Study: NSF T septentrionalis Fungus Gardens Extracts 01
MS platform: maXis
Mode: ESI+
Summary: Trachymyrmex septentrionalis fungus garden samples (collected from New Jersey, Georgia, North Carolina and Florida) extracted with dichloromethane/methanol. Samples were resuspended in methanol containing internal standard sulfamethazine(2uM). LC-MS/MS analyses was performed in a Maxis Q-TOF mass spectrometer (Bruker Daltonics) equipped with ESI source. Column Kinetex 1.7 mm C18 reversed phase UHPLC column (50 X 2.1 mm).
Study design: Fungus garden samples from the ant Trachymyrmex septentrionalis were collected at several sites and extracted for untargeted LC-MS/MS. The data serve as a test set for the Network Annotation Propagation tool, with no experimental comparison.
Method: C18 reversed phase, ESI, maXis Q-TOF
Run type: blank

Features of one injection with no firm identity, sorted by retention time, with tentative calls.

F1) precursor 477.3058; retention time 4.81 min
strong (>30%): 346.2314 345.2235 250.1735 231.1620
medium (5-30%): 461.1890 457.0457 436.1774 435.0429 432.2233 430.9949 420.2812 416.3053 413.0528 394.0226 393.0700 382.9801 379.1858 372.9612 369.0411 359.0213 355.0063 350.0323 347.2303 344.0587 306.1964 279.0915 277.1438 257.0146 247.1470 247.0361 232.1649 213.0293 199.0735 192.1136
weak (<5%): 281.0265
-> Tentative composition C24H45O9+. This scan alone may not settle the call. Much of the strong signal is not assigned to this ion.

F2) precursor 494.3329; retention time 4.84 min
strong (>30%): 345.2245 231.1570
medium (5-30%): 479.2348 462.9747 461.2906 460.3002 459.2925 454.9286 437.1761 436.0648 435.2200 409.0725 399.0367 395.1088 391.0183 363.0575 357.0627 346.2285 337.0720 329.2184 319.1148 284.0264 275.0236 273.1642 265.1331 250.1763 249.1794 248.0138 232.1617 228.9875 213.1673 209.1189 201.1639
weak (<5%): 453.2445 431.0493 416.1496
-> Tentative composition C24H48NO9+. This scan alone may not settle the call.

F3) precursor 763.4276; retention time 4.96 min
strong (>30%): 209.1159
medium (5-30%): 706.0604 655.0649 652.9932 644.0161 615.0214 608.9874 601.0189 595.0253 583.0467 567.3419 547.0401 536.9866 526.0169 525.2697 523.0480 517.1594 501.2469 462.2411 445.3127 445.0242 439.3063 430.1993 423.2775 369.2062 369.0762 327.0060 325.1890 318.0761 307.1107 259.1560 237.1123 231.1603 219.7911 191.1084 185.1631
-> Tentative composition C41H63O13+. This scan alone may not settle the call. Much of the strong signal is not assigned to this ion.

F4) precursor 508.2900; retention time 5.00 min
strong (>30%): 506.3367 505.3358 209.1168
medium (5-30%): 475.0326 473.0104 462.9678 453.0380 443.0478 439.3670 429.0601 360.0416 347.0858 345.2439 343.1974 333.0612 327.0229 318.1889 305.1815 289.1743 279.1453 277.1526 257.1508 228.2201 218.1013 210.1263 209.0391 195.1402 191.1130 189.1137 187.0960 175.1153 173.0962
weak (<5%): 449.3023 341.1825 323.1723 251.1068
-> Tentative composition C27H42NO8+. Much of the strong signal is not assigned to this ion.

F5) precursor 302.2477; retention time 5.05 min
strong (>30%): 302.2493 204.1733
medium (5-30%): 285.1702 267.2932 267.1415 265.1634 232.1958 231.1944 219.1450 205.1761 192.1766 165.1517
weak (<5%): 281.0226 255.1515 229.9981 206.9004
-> Tentative composition C20H32NO+.

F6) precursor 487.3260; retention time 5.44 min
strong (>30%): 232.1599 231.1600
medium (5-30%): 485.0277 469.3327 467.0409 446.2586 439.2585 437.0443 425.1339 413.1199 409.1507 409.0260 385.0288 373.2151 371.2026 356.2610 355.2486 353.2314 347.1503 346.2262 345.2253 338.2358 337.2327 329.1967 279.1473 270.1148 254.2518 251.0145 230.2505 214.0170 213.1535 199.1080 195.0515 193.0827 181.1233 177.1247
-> Tentative composition C26H47O8+.

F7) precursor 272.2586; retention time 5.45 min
strong (>30%): 254.2486 [C16H32NO+ (loss of H2O)]
medium (5-30%): 272.2584 [C16H34NO2+ precursor] 255.2489
weak (<5%): 256.2588 230.2420 224.2365
-> The ion is C16H34NO2+. This scan alone may not settle the call. Estimated probability 0.98.

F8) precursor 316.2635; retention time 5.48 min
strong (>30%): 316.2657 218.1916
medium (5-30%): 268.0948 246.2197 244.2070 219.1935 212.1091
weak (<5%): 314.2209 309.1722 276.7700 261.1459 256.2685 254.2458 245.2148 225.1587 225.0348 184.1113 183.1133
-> The ion is C21H34NO+. This scan alone may not settle the call.

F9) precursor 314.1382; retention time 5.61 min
strong (>30%): 268.0976 [C16H14NO3+ (loss of C2H6O)]
medium (5-30%): 297.0208 287.1047 286.1070 [C16H16NO4+ (loss of C2H4)] 269.1497 269.1038 250.2501 241.0410 218.2069 218.1821 212.1069 [C14H14NO+] 190.1114
weak (<5%): 275.0759 268.3032 252.1992 249.0093 243.0917 237.1115 222.1468 201.1669
-> Likely Coumarin 314, CCOC(=O)c1cc2cc3c4c(c2oc1=O)CCCN4CCC3 (C18H19NO4, [M+H]+). Likely class: Coumarins and derivatives. This scan alone may not settle the call. Estimated probability 0.84.
Possible structures for C18H19NO4 [M+H]+ (probability): Coumarin 314, CCOC(=O)c1cc2cc3c4c(c2oc1=O)CCCN4CCC3, p=0.84 | not listed, p=0.16

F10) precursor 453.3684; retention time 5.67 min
strong (>30%): 210.1857 [C13H24NO+]
medium (5-30%): 451.2929 437.1638 436.3435 [C26H46NO4+ (loss of NH3)] 418.3431 417.0215 411.0345 401.3091 400.3267 399.1706 391.0742 384.1431 354.3111 341.1669 325.0807 322.0255 309.0916 298.0690 286.2150 285.1093 277.2054 270.0378 265.1578 242.2779 233.0683 230.0060 227.2124 [C13H27N2O+] 227.0131 211.1921 207.1148 185.1035 160.9894
weak (<5%): 401.2618 381.0338 209.2049 199.1526
-> Tentative composition C26H49N2O4+. Estimated probability 0.81.

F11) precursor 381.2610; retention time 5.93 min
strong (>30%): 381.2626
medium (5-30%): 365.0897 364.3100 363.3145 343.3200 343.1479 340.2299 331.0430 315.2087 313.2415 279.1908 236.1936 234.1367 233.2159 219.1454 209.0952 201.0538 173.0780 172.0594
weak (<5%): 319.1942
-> Tentative composition C20H38NaO5+. Another ion of the same compound would help confirm this.

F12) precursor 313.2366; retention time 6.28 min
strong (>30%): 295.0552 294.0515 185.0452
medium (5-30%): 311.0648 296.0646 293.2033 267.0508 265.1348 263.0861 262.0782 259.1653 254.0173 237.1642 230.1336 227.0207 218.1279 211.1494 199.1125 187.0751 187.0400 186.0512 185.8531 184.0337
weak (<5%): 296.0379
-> Tentative composition C18H33O4+. Another ion of the same compound would help confirm this. Much of the strong signal is not assigned to this ion.

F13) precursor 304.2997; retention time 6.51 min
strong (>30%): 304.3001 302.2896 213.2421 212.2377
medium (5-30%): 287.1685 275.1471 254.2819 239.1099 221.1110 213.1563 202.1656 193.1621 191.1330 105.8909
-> The ion is C21H38N+.

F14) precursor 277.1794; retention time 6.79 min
strong (>30%): 235.1696 [C15H23O2+ (loss of C2H2O)]
medium (5-30%): 236.1771 [C15H24O2+•] 220.1386 219.1699 219.1408 218.0971 217.1597 200.1539 179.1075
weak (<5%): 265.1391 237.1795 236.2158 233.1547 222.1202 219.0529 218.1610 189.1350 181.1163 177.1258 177.0871
-> Ion C17H25O3+, likely [M+H]+ of C17H24O3; structure open. This scan alone may not settle the call. Estimated probability 0.80.
Possible structures for C17H24O3 [M+H]+ (probability): (2,6-ditert-butyl-4-formylphenyl) acetate, CC(=O)Oc1c(C(C)(C)C)cc(C=O)cc1C(C)(C)C, p=0.08 | CC(=O)Oc1c(C)cc2c(c1O)C(C)CCC2C(C)C, p=0.03 | (2,4-ditert-butyl-6-formylphenyl) acetate, CC(=O)Oc1c(C=O)cc(C(C)(C)C)cc1C(C)(C)C, p=0.03 | not listed, p=0.86

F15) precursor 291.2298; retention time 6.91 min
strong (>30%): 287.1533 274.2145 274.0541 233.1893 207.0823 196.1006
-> Tentative composition C19H31O2+. This scan alone may not settle the call.

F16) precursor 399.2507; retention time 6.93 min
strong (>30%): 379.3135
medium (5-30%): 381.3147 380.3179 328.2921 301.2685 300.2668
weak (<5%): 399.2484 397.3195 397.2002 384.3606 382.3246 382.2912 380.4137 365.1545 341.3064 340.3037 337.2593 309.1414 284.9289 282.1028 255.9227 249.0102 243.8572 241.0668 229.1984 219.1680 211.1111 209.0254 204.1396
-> Tentative composition C18H40O7P+. This scan alone may not settle the call. Much of the strong signal is not assigned to this ion.
